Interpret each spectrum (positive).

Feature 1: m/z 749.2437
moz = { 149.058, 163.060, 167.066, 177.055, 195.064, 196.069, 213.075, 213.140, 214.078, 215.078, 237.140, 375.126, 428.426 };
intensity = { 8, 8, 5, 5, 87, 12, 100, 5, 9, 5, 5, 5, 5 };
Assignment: Ion formula probably C32H45O20+. A better scan would help confirm this. Elutes at 1.3 min.
Peaks: 149.058 C9H9O2+; 163.060 C6H11O5+; 177.055 C10H9O3+; 195.064 C10H11O4+; 213.075 C10H13O5+
Structure candidates for C16H22O10 [2M+H]+, most likely first: Swertiamarin, C=CC1C(OC2OC(CO)C(O)C(O)C2O)OC=C2C(=O)OCCC21O 0.27; CC1CC(=O)C2(O)C(C=O)=COC(OC3OC(CO)C(O)C(O)C3O)C12 (in silico) 0.06; something else 0.67

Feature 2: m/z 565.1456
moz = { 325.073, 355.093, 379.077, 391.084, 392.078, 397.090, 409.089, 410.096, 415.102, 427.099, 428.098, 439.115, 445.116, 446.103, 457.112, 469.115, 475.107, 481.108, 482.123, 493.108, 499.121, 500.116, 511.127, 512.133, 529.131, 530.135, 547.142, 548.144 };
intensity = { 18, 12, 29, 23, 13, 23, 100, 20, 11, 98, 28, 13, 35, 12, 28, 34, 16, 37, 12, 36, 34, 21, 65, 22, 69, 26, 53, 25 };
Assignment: The ion is C26H29O14+. Class: Flavonoids. Elutes at 5.0 min.
Peaks: 355.093 C23H15O4+; 391.084 C15H19O12+ (loss of C11H10O2); 397.090 C21H17O8+ (loss of C5H12O6); 415.102 C21H19O9+ (loss of C5H10O5); 427.099 C22H19O9+ (loss of C4H10O5); 445.116 C22H21O10+ (loss of C4H8O4); 457.112 C23H21O10+ (loss of C3H8O4); 469.115 C24H21O10+ (loss of C2H8O4); 481.108 C25H21O10+ (loss of CH8O4); 493.108 C26H21O10+ (loss of H8O4); 499.121 C25H23O11+ (loss of CH6O3); 511.127 C26H23O11+ (loss of 3 H2O); 529.131 C26H25O12+ (loss of 2 H2O); 547.142 C26H27O13+ (loss of H2O)

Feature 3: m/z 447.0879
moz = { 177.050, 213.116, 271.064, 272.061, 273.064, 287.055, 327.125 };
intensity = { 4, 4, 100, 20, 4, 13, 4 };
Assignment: The ion is C21H19O11+. Elutes at 6.6 min.

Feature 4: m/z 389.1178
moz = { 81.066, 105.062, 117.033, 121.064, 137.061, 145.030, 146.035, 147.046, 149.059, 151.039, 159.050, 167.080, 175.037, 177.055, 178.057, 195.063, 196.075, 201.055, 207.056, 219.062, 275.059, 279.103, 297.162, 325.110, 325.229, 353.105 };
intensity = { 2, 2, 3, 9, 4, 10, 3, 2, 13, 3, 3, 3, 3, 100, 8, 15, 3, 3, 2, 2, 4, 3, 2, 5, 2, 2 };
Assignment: Ion formula probably C20H21O8+. Elutes at 7.5 min.
Peaks: 121.064 C8H9O+; 137.061 C8H9O2+; 145.030 C9H5O2+; 149.059 C9H9O2+; 177.055 C10H9O3+; 325.110 C19H17O5+ (loss of CH2O2 + H2O)

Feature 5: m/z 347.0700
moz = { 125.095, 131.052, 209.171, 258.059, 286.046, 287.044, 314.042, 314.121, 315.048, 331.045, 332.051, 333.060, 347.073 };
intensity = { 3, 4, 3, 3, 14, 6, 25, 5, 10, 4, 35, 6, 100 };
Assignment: Ion formula probably C17H15O8+. Elutes at 7.8 min.
Peaks: 331.045 C16H11O8+ (loss of CH4); 333.060 C16H13O8+ (loss of CH2); 347.073 C17H15O8+ precursor

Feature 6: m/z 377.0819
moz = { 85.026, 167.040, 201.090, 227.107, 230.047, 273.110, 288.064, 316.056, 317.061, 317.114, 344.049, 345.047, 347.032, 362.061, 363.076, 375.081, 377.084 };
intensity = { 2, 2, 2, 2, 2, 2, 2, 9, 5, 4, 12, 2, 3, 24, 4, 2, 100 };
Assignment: Ion formula probably C16H18NaO9+. Another ion of the same compound would help confirm this. Elutes at 7.9 min.
Peaks: 85.026 C2H6NaO2+; 317.061 C14H14NaO7+ (loss of C2H4O2)

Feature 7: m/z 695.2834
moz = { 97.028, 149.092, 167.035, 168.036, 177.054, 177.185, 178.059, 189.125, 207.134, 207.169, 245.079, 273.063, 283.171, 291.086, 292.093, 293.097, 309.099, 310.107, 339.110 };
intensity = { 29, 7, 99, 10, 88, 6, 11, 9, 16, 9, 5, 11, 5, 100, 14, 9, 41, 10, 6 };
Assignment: Ion formula probably C34H47O15+. A better scan would help confirm this. Elutes at 8.0 min.
Peaks: 97.028 C5H5O2+; 167.035 C8H7O4+; 177.054 C10H9O3+; 245.079 C14H13O4+; 273.063 C11H13O8+; 283.171 C19H23O2+; 291.086 C15H15O6+; 293.097 C22H13O+; 309.099 C15H17O7+; 339.110 C16H19O8+

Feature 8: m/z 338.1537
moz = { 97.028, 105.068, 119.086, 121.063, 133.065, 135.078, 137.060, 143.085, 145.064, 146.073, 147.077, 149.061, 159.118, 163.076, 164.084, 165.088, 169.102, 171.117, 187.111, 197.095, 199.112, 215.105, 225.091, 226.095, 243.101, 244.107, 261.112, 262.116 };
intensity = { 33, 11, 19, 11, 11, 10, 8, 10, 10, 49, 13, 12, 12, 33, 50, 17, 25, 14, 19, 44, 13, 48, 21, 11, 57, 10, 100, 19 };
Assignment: Reads as calcium adduct ion (CaC18H27O2Na+). Elutes at 8.4 min.

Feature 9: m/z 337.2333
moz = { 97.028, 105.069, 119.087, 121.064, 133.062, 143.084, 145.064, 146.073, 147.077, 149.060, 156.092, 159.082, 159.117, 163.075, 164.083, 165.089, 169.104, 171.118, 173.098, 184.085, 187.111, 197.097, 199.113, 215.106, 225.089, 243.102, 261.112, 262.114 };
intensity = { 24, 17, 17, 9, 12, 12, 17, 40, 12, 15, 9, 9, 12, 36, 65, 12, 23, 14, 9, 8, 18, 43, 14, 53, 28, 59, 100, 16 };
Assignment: Reads as calcium adduct ion (CaC18H35NO2+). Elutes at 8.5 min.

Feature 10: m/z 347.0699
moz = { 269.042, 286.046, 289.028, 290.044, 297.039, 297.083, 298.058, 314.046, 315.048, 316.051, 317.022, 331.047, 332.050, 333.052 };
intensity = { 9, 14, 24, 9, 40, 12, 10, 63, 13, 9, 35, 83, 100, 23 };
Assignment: Likely metal adduct ion. Elutes at 8.8 min.

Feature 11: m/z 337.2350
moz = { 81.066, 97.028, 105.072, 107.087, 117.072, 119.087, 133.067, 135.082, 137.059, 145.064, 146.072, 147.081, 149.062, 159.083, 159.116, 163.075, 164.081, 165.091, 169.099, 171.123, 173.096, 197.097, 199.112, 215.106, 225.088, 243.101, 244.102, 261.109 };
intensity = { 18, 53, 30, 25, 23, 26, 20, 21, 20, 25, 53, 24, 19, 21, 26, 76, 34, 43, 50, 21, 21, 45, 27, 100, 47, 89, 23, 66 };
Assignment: Reads as calcium adduct ion (CaC18H35NO2+). Elutes at 9.5 min.

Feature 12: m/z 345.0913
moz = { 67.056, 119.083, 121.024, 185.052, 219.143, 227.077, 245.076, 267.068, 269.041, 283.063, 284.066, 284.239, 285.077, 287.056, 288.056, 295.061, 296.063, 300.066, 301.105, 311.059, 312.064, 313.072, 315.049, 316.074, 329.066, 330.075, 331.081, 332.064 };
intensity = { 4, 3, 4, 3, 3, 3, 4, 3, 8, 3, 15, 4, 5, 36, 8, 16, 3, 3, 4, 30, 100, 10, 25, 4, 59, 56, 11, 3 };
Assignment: Ion formula probably C18H17O7+. Elutes at 11.5 min.
Peaks: 285.077 C16H13O5+ (loss of C2H4O2); 287.056 C15H11O6+ (loss of C3H6O); 295.061 C17H11O5+ (loss of CH6O2); 301.105 C17H17O5+ (loss of CO2); 313.072 C17H13O6+ (loss of CH4O); 315.049 C16H11O7+ (loss of C2H6); 329.066 C17H13O7+ (loss of CH4)

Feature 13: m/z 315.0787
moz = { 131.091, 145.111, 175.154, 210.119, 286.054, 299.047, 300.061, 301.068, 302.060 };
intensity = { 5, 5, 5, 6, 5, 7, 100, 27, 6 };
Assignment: Likely metal adduct ion. Elutes at 12.5 min.

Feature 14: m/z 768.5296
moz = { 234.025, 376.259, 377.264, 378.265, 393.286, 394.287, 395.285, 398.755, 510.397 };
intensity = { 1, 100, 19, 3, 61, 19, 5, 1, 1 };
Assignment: Ion formula probably C42H70N7O6+. Another ion of the same compound would help confirm this. Elutes at 12.8 min.
Peaks: 395.285 C17H39N4O6+

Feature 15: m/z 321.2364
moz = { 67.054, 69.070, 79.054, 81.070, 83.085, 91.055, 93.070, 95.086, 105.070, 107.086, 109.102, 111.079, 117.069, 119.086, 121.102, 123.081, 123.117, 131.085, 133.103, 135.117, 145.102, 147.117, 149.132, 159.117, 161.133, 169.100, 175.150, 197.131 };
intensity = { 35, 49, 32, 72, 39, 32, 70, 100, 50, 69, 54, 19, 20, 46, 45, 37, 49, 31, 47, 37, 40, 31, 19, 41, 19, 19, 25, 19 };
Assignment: Ion formula probably C18H34NaO3+. The call may need more than this one scan. Elutes at 13.2 min.
Peaks: 69.070 C5H9+; 79.054 C6H7+; 81.070 C6H9+; 83.085 C6H11+; 91.055 C7H7+; 93.070 C7H9+; 95.086 C7H11+; 105.070 C8H9+; 107.086 C8H11+; 109.102 C8H13+; 117.069 C9H9+; 119.086 C9H11+; 121.102 C9H13+; 123.081 C8H11O+ (loss of C10H23NaO2); 123.117 C9H15+ (loss of C9H19NaO3); 131.085 C10H11+ (loss of C8H23NaO3); 133.103 C10H13+ (loss of C8H21NaO3); 135.117 C10H15+ (loss of C8H19NaO3); 145.102 C11H13+ (loss of C7H21NaO3); 147.117 C11H15+ (loss of C7H19NaO3); 149.132 C11H17+ (loss of C7H17NaO3); 159.117 C12H15+ (loss of C6H19NaO3); 161.133 C12H17+ (loss of C6H17NaO3)

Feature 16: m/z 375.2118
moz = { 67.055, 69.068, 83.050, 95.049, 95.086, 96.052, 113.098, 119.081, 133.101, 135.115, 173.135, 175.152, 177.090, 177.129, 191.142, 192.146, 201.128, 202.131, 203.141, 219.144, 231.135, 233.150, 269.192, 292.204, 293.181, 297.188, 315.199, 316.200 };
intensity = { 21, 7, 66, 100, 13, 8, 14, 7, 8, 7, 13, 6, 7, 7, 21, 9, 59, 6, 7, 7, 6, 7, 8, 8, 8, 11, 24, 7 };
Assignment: [M+H-2H2O]+ of C22H34O7; a weak lead is Forskolin, C=CC1(C)CC(=O)C2(O)C(C)(O1)C(OC(C)=O)C(O)C1C(C)(C)CCC(O)C12C or something close to it. Class: Prenol lipids. A better scan would help confirm this. Elutes at 13.2 min.
Peaks: 67.055 C5H7+; 69.068 C5H9+; 83.050 C5H7O+; 95.049 C6H7O+; 95.086 C7H11+; 133.101 C10H13+; 135.115 C10H15+; 177.090 C11H13O2+ (loss of C11H18O3); 177.129 C12H17O+ (loss of C10H14O4); 191.142 C13H19O+ (loss of C9H12O4); 201.128 C14H17O+ (loss of C8H14O4); 203.141 C14H19O+ (loss of C8H12O4); 231.135 C15H19O2+ (loss of C7H12O3); 269.192 C19H25O+ (loss of C3H6O4); 297.188 C20H25O2+ (loss of C2H6O3); 315.199 C20H27O3+ (loss of C2H4O2)
Structure candidates, most likely first: Forskolin, C=CC1(C)CC(=O)C2(O)C(C)(O1)C(OC(C)=O)C(O)C1C(C)(C)CCC(O)C12C as [M+H-2H2O]+ 0.34; C=CC1(C)CC(=O)C2(O)C(C)(O1)C(OC(C)=O)C=C1C(C)(C)CCC(O)C12C as [M+H-H2O]+ 0.13; Isoforskolin, C=CC1(C)CC(=O)C2(O)C(C)(O1)C(O)C(OC(C)=O)C1C(C)(C)CCC(O)C12C as [M+H-2H2O]+ 0.10; something else 0.43

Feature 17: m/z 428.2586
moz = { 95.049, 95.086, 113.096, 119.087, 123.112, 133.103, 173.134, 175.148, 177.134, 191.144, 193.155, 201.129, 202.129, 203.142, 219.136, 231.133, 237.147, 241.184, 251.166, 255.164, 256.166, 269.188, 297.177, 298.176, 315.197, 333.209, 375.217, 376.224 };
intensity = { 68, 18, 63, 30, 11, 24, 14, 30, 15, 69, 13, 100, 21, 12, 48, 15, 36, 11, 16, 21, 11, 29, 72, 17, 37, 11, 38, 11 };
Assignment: Ion formula probably C22H38NO7+. A better scan would help confirm this. Elutes at 13.3 min.
Peaks: 95.049 C6H7O+; 95.086 C7H11+; 113.096 C7H13O+; 119.087 C9H11+; 133.103 C10H13+; 173.134 C13H17+; 175.148 C13H19+; 191.144 C13H19O+; 201.129 C14H17O+; 203.142 C14H19O+; 219.136 C14H19O2+; 237.147 C14H21O3+ (loss of C8H17NO4); 251.166 C15H23O3+ (loss of C7H15NO4); 269.188 C19H25O+ (loss of C3H13NO6); 315.197 C20H27O3+ (loss of C2H11NO4); 333.209 C20H29O4+ (loss of C2H9NO3); 375.217 C22H31O5+ (loss of 2 H2O + NH3)

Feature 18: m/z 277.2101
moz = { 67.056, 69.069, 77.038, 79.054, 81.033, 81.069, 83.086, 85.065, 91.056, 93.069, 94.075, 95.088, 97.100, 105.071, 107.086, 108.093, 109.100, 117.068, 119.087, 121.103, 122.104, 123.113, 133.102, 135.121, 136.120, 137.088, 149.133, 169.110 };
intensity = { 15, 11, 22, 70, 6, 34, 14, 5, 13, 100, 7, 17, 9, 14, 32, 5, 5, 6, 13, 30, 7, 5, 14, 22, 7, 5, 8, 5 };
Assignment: Ion formula probably C16H30NaO2+. A better scan would help confirm this. Elutes at 14.8 min.
Peaks: 69.069 C5H9+; 77.038 C6H5+; 79.054 C6H7+ (loss of C10H23NaO2); 83.086 C6H11+ (loss of C10H19NaO2); 85.065 C5H9O+ (loss of C11H21NaO); 93.069 C7H9+ (loss of C9H21NaO2); 97.100 C7H13+ (loss of C9H17NaO2); 105.071 C8H9+ (loss of C8H21NaO2); 107.086 C8H11+ (loss of C8H19NaO2); 119.087 C9H11+ (loss of C7H19NaO2); 121.103 C9H13+ (loss of C7H17NaO2); 133.102 C10H13+ (loss of C6H17NaO2); 149.133 C11H17+ (loss of C5H13NaO2)

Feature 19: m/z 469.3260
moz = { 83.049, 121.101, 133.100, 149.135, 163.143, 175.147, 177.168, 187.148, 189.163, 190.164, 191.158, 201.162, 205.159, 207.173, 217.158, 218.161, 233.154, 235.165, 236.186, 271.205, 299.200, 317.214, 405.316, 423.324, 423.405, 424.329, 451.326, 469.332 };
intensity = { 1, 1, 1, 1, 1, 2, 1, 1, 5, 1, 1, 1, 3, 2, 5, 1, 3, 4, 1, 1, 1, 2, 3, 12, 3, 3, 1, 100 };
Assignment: Ion formula probably C30H45O4+. A better scan would help confirm this. Elutes at 17.4 min.
Peaks: 83.049 C5H7O+; 121.101 C9H13+; 133.100 C10H13+; 175.147 C13H19+; 187.148 C14H19+; 189.163 C14H21+; 201.162 C15H21+; 205.159 C14H21O+; 207.173 C14H23O+; 217.158 C15H21O+; 233.154 C15H21O2+; 271.205 C19H27O+ (loss of C11H18O3); 299.200 C20H27O2+ (loss of C10H18O2); 317.214 C20H29O3+ (loss of C10H16O); 405.316 C29H41O+ (loss of CH2O2 + H2O); 423.324 C29H43O2+ (loss of CH2O2); 469.332 C30H45O4+ precursor

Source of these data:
MS platform: micrOTOF-Q II
Preparation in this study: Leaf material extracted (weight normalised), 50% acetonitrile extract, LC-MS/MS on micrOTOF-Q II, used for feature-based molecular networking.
Sample: run type: pooled QC
Project: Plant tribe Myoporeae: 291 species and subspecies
Tags: Eremophila, Scrophulariaceae, Myoporeae, diterpenoid, serrulatane, viscidane
